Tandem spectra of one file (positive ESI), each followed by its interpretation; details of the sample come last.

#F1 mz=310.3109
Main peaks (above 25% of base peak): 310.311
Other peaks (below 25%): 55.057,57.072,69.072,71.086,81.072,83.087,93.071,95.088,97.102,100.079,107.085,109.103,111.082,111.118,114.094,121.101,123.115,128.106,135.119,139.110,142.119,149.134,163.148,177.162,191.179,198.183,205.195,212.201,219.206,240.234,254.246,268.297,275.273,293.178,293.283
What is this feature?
A weak lead: FA 20:1 amide, C20H39NO, [M+H]+. (p = 0.60). It comes off at 216 s.
Peak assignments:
- 310.311 C20H40NO+ precursor
- 293.283 C20H37O+ (loss of NH3)
- 275.273 C20H35+ (loss of H2O + NH3)
- 240.234 C15H30NO+ (loss of C5H10)
- 212.201 C13H26NO+ (loss of C7H14)
- 163.148 C12H19+
- 149.134 C11H17+
- 121.101 C9H13+
- 109.103 C8H13+
- 107.085 C8H11+
- 97.102 C7H13+
- 93.071 C7H9+
- 71.086 C5H11+

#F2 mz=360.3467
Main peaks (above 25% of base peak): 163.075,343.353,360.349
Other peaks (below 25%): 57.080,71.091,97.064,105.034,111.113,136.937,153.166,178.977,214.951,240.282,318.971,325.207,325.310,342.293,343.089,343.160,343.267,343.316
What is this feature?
Ion formula probably C21H46NO3+. It comes off at 216 s.

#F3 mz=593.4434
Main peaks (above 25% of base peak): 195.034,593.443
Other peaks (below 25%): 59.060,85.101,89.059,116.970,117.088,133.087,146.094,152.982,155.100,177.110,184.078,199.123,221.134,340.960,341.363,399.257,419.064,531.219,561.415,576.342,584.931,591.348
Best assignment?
By mass alone: 133.087 C6H13O3+, 89.059 C4H9O2+, 59.060 C2H7N2+. It comes off at 218 s.

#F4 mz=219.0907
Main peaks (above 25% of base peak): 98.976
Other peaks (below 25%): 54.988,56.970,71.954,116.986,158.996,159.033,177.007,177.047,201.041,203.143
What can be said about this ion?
Likely metal adduct ion. (p = 0.71). It comes off at 223 s.

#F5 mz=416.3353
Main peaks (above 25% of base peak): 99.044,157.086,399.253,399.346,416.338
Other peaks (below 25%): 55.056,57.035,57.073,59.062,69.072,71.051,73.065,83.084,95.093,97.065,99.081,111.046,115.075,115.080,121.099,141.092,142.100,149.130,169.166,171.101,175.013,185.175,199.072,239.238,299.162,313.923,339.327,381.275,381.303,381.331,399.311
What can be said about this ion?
Ion formula probably C23H46NO5+. The call may need more than this one scan. It comes off at 224 s.

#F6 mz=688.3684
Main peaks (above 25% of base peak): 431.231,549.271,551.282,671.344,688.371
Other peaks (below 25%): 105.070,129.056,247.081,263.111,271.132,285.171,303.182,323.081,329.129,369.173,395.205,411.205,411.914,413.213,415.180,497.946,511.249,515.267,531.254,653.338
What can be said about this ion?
Losses from the precursor: NH3 to 671.344. By mass alone: 105.070 C8H9+. It comes off at 225 s.

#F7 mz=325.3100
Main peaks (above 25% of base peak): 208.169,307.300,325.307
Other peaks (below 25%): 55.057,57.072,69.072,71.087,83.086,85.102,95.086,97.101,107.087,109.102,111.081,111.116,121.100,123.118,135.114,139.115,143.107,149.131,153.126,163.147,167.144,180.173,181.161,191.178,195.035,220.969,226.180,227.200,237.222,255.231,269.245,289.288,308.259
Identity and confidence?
Losses from the precursor: H2O to 307.300. By mass alone: 123.118 C9H15+, 111.081 C7H11O+, 109.102 C8H13+, 107.087 C8H11+, 97.101 C7H13+, 95.086 C7H11+, 85.102 C6H13+, 83.086 C6H11+. It comes off at 229 s.

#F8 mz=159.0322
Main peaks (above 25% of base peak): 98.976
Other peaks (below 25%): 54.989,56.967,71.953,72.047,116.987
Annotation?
Likely inorganic or metal-containing ion. (p = 0.80). It comes off at 231 s.

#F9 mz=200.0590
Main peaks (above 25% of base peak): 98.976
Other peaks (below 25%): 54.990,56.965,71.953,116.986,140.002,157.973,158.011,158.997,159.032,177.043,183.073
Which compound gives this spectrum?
Reads as calcium adduct ion (CaC7H14NO3+). (p = 0.58). It comes off at 231 s.

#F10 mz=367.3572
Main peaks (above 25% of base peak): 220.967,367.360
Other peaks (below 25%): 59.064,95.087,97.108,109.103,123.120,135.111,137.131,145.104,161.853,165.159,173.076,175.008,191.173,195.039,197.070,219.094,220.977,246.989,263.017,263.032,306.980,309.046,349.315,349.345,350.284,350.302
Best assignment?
Ion formula probably C24H47O2+. It comes off at 234 s.

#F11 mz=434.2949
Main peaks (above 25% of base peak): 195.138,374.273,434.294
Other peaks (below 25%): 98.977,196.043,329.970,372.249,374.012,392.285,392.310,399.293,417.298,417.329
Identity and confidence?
Losses from the precursor: C2H2O to 392.285, C2H4O2 to 374.273. It comes off at 235 s.

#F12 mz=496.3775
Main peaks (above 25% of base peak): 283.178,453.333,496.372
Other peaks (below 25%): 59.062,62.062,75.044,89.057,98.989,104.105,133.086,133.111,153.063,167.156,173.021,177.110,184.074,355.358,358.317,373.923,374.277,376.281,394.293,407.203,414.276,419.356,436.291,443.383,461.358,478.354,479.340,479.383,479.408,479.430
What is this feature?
Losses from the precursor: C2H8NO4P to 355.358. By mass alone: 167.156 C10H19N2+. It comes off at 235 s.

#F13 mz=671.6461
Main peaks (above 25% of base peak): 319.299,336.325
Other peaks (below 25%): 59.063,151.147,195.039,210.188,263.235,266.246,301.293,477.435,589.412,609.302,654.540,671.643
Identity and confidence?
A weak lead: FA 22:2 amide, C22H41NO, [2M+H]+. Another ion of the same compound would help confirm this. (p = 0.52). It comes off at 236 s.
Peak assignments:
- 671.643 C44H83N2O2+ precursor
- 336.325 C22H42NO+
- 319.299 C22H39O+

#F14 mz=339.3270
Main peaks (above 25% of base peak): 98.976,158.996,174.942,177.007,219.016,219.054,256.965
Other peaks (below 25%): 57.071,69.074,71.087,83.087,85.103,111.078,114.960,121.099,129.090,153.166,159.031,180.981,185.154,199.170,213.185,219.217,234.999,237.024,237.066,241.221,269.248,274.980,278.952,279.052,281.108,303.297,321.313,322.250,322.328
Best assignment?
Unknown. It comes off at 237 s.

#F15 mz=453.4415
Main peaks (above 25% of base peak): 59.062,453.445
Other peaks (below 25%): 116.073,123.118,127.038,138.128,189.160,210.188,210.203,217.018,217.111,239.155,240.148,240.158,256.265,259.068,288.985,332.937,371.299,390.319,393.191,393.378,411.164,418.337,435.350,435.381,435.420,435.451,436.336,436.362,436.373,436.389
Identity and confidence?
By mass alone: 138.128 C9H16N+, 123.118 C9H15+. It comes off at 238 s.

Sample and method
Organism: Mus musculus
Health: diabetic
Method: positive ion mode
Material: Plasma
Genotype: db/db diabetic
Dataset: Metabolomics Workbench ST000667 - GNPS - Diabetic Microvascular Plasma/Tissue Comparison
